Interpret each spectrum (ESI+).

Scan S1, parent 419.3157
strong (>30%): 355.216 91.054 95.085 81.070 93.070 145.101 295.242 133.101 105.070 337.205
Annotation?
Likely formula C26H42O4 ([M+H]+, ion C26H43O4+). Confidence 0.83. Retention 7.2 min.
Possible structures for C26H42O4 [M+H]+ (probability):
- CCC=CCC=CCC=CCC=CCC=CCC=CCC(COCC(O)CO)OC 0.29
- none of these 0.71
Peak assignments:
- 81.070 C6H9+
- 91.054 C7H7+
- 93.070 C7H9+
- 95.085 C7H11+
- 105.070 C8H9+
- 133.101 C10H13+
- 145.101 C11H13+

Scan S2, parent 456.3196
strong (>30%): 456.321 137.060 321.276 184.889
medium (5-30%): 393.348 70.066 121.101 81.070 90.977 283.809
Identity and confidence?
By mass alone: 121.101 C9H13+, 81.070 C6H9+, 70.066 C4H8N+. No confident formula. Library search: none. Retention 7.3 min.

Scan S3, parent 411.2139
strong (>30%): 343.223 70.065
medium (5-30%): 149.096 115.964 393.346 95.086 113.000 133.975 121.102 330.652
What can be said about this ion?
By mass alone: 121.102 C9H13+, 95.086 C7H11+, 70.065 C4H8N+. No confident formula. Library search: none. Retention 7.3 min.

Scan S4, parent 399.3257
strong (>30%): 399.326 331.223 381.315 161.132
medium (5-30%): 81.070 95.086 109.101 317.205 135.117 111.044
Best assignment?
Composition C27H43O2+; not identified further. Confidence 0.92. Retention 7.4 min.
Possible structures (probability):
- CC1=C(C=CC2=CCCC3(C)C2CCC3C(C)CCCC(C)C)CC(O)CC1=O as [M+H]+ 0.07
- Calcitriol, C=C1C(=CC=C2CCCC3(C)C2CCC3C(C)CCCC(C)(C)O)CC(O)CC1O as [M+H-H2O]+ 0.07
- C=C1CC(O)C(=O)CC1=CC=C1CCCC2(C)C1CCC2C(C)CCCC(C)C as [M+H]+ 0.04
- Cholest-4-ene-3,6-dione, (8x,9x,14x)-, CC(C)CCCC(C)C1CCC2C3CC(=O)C4=CC(=O)CCC4(C)C3CCC12C as [M+H]+ 0.04
- CC(C)CCCC(C)C1CCC2C3CC=C4CC(=O)C(=O)CC4(C)C3CCC12C as [M+H]+ 0.04
- none of these 0.74
Peak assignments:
- 81.070 C6H9+
- 95.086 C7H11+
- 109.101 C8H13+
- 111.044 C6H7O2+
- 135.117 C10H15+
- 161.132 C12H17+
- 381.315 C27H41O+
- 399.326 precursor

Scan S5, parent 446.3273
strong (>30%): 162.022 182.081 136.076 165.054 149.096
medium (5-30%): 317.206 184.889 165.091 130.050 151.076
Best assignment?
Composition C27H44NO4+; not identified further. Confidence 1.00. Retention 7.5 min.
Peak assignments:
- 130.050 C5H8NO3+
- 136.076 C8H10NO+
- 149.096 C10H13O+
- 151.076 C9H11O2+
- 165.054 C9H9O3+
- 165.091 C10H13O2+
- 182.081 C9H12NO3+

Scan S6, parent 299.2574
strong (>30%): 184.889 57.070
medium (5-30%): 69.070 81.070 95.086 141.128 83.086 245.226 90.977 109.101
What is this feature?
Composition C18H35O3+; not identified further. Retention 7.6 min.

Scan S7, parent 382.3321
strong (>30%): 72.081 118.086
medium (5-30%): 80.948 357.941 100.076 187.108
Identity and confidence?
Tentatively the lipid FA 18:1 amide of valine (C23H43NO3, [M+H]+). Confidence 0.58. Retention 8.1 min.
Peak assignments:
- 72.081 C4H10N+
- 100.076 C5H10NO+
- 118.086 C5H12NO2+

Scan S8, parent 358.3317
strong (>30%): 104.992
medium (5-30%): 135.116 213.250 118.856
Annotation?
Tentative composition C21H44NO3+. Much of the strong signal is not assigned to this ion. Retention 8.1 min.

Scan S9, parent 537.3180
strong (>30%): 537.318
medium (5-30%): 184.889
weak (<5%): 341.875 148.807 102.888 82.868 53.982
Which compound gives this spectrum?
Tentative composition C31H46NaO6+. This ion alone may not settle the call. Retention 8.2 min.

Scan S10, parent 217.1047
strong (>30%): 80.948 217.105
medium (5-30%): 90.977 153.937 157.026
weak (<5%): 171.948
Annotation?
Likely inorganic or metal-containing ion. Confidence 0.80. Retention 8.4 min.
